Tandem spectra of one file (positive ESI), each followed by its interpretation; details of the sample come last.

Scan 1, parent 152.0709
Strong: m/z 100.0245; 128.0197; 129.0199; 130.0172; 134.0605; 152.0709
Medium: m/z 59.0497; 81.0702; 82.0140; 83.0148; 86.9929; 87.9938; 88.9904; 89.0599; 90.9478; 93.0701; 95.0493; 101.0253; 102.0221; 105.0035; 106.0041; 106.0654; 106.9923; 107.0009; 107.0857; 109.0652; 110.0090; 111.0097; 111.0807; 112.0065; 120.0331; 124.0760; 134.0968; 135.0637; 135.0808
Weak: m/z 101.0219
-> C8H10NO2+; most likely C8H9NO2 as [M+H]+. No structure assigned. Some main peaks are unassigned, so the spectrum may be mixed. It comes off at 3 s.

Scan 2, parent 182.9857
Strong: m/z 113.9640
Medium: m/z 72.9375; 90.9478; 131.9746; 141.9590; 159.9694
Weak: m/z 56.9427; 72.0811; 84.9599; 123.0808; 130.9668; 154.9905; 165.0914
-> Reads as inorganic or metal-containing ion. Confidence 0.80. It comes off at 3 s.

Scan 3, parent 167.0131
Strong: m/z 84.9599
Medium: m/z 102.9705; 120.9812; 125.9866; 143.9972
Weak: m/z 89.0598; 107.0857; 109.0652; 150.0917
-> Reads as inorganic or metal-containing ion. Confidence 0.80. It comes off at 4 s.

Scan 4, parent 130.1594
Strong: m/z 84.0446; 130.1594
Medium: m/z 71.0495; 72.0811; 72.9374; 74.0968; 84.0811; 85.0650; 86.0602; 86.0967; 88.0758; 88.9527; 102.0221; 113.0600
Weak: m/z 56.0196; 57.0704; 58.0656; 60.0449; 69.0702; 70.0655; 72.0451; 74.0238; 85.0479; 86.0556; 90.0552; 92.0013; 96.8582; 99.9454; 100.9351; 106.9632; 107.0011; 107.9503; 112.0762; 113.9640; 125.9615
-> Best ion formula, uncertain: C8H20N+. It comes off at 6 s.

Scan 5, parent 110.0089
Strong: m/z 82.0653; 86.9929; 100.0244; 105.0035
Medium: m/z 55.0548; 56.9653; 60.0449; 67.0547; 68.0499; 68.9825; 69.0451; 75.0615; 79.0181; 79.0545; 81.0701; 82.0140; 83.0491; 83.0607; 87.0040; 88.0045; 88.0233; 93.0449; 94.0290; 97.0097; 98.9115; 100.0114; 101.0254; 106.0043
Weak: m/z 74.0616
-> Probably not a sample metabolite as such: magnesium adduct ion, MgC3H4NO2+. Confidence 0.88. It comes off at 13 s.

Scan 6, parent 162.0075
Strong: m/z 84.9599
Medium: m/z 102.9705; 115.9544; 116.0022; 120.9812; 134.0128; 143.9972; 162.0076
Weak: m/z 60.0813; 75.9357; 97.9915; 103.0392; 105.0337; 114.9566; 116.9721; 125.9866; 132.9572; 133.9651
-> Reads as inorganic or metal-containing ion. Confidence 0.80. It comes off at 14 s.

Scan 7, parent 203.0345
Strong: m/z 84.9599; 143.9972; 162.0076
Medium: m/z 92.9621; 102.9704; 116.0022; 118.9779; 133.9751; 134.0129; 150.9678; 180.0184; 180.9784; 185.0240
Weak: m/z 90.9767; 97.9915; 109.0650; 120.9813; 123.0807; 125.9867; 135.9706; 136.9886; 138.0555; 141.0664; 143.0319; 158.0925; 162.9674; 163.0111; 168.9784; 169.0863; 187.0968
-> Probably not a sample metabolite as such: calcium adduct ion, CaC5H11N2O4+. Confidence 0.66. It comes off at 14 s.

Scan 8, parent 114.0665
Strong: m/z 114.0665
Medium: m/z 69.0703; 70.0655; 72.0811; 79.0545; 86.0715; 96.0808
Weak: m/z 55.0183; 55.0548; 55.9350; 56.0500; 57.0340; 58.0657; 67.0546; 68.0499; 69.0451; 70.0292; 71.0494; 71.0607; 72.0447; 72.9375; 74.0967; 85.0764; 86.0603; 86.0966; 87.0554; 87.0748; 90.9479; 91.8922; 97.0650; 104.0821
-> Best ion formula, uncertain: C4H8N3O+. It comes off at 15 s.

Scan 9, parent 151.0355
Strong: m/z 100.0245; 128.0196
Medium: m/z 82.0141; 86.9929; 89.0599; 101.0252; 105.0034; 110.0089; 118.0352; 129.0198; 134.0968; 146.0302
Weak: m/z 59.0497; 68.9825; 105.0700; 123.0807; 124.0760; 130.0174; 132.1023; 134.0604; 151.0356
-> Probably not a sample metabolite as such: magnesium adduct ion, MgC5H7N2O2+. Confidence 0.79. It comes off at 15 s.

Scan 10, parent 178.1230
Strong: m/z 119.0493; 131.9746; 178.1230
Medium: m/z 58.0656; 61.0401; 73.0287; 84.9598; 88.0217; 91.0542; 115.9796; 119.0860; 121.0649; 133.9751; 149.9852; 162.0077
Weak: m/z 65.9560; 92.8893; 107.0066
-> Best ion formula, uncertain: C11H16NO+. It comes off at 16 s.

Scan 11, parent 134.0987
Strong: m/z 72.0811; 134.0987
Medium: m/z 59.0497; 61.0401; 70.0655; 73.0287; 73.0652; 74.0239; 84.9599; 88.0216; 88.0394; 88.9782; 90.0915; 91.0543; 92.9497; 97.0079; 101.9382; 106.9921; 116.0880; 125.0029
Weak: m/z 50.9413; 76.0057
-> Losses from the precursor: H2O to 116.0880. By mass alone: 72.0811 C4H10N+. It comes off at 17 s.

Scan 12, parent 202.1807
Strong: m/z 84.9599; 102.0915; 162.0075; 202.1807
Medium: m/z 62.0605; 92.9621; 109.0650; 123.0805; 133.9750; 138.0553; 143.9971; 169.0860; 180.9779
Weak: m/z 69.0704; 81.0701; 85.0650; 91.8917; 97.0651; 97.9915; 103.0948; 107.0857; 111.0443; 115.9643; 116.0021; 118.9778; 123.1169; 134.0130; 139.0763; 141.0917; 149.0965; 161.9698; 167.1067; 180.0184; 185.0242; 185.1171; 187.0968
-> Ion formula C11H24NO2+; adduct and structure open. It comes off at 17 s.

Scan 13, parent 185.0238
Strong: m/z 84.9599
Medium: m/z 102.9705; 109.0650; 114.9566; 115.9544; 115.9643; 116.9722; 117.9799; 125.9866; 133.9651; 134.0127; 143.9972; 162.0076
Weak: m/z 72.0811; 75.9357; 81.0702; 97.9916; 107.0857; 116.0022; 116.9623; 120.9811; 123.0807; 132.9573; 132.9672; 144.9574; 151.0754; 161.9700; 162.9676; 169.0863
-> Reads as inorganic or metal-containing ion. Confidence 0.80. It comes off at 17 s.

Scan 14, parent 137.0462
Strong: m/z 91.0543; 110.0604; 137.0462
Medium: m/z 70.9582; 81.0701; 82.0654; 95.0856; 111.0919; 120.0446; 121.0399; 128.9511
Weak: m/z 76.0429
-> Ion formula C5H5N4O+; adduct and structure open. A better scan would help confirm this. It comes off at 18 s.

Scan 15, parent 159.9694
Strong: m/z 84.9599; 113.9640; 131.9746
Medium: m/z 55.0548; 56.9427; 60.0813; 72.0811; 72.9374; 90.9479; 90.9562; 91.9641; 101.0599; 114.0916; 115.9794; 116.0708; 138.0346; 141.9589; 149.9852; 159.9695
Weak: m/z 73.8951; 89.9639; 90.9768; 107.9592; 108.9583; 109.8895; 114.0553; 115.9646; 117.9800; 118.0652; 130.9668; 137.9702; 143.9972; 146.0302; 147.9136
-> Reads as inorganic or metal-containing ion. Confidence 0.80. It comes off at 18 s.

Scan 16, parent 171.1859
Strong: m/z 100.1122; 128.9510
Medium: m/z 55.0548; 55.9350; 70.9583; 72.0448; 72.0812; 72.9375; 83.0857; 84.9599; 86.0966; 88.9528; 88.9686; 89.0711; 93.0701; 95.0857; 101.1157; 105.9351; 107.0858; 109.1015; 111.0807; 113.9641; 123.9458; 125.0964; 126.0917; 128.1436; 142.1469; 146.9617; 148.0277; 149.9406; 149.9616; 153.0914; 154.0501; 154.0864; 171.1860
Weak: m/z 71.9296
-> C10H23N2+; most likely C10H22N2 as [M+H]+. No structure assigned. Some main peaks are unassigned, so the spectrum may be mixed. It comes off at 18 s.

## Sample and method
Mass spectrometer: Q Exactive
Sample metadata: run type: blank
Project: U19 T1000 Serum Untargeted Metabolomics
Tags: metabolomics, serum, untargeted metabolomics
